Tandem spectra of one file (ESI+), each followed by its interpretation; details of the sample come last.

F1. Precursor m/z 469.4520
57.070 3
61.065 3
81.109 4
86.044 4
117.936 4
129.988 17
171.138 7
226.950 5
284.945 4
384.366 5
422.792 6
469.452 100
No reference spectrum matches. No confident formula. By mass alone: 61.065 C3H9O+, 57.070 C4H9+. It comes off at 496 s.

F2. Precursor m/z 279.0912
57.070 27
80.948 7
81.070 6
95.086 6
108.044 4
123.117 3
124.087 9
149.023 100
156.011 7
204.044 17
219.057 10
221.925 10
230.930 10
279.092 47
Best ion formula, uncertain: C18H16OP+. Some main peaks are unassigned, so the spectrum may be mixed. It comes off at 395 s.

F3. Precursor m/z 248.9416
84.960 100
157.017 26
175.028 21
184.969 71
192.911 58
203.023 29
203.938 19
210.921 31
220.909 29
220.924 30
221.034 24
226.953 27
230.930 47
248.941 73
Reads as inorganic or metal-containing ion. Estimated probability 0.65. It comes off at 58 s.

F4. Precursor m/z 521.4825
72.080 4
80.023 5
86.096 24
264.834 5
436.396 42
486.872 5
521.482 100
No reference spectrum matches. Formula candidates: C36H61N2+ (score 0.77, explains 67%). Assuming C36H61N2+: assigned ions: 436.396 C31H50N+, 86.096 C5H12N+, 72.080 C4H10N+. It comes off at 450 s.

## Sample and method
Instrument: Q Exactive
Study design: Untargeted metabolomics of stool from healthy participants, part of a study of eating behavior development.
Method: C18 RP-UHPLC, Q Exactive, positive mode
Run type: blank
Title: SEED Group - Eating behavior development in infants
Keywords: Metabolomics
